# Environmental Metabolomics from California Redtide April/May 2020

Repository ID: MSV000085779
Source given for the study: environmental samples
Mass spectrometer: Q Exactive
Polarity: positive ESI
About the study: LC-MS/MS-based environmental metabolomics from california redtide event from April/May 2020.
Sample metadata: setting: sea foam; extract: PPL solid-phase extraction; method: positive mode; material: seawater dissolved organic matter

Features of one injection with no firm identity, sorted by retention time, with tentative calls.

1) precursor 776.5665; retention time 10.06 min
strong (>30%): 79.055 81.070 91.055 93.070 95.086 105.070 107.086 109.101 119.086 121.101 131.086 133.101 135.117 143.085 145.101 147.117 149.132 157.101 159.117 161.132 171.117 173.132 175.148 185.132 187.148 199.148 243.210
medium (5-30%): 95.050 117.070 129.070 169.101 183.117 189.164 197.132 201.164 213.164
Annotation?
Low-mass fragments fit 173.132 C13H17+, 171.117 C13H15+, 169.101 C13H13+, 161.132 C12H17+, 159.117 C12H15+, 157.101 C12H13+, 149.132 C11H17+, 147.117 C11H15+, 143.085 C11H11+, 135.117 C10H15+, 129.070 C10H9+, 119.086 C9H11+, 117.070 C9H9+, 109.101 C8H13+, 107.086 C8H11+, 105.070 C8H9+, 95.086 C7H11+, 95.050 C6H7O+, 93.070 C7H9+, 91.055 C7H7+, 81.070 C6H9+, 79.055 C6H7+. Often a marker: 91.055 (benzyl or tropylium); isomers are possible.

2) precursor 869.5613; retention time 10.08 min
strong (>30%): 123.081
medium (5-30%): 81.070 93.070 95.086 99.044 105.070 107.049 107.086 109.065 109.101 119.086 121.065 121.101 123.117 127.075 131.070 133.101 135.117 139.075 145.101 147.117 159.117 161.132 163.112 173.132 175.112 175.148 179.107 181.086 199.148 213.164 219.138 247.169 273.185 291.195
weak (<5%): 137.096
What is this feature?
Low-mass fragments fit 173.132 C13H17+, 163.112 C11H15O+, 161.132 C12H17+, 159.117 C12H15+, 147.117 C11H15+, 135.117 C10H15+, 131.070 C6H11O3+, 127.075 C7H11O2+, 123.117 C9H15+, 121.065 C8H9O+, 119.086 C9H11+, 109.101 C8H13+, 109.065 C7H9O+, 107.086 C8H11+, 107.049 C7H7O+, 105.070 C8H9+, 99.044 C5H7O2+, 95.086 C7H11+, 93.070 C7H9+, 81.070 C6H9+.

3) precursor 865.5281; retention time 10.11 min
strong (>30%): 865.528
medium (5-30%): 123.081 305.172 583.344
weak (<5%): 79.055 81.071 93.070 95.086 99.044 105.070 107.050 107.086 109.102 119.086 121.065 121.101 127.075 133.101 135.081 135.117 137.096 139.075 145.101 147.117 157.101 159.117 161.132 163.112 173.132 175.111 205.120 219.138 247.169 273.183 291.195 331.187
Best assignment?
Low-mass fragments fit 173.132 C13H17+, 163.112 C11H15O+, 161.132 C12H17+, 159.117 C12H15+, 157.101 C12H13+, 147.117 C11H15+, 137.096 C9H13O+, 135.117 C10H15+, 135.081 C9H11O+, 127.075 C7H11O2+, 121.065 C8H9O+, 119.086 C9H11+, 109.102 C8H13+, 107.086 C8H11+, 107.050 C7H7O+, 105.070 C8H9+, 99.044 C5H7O2+, 95.086 C7H11+, 93.070 C7H9+, 79.055 C6H7+.
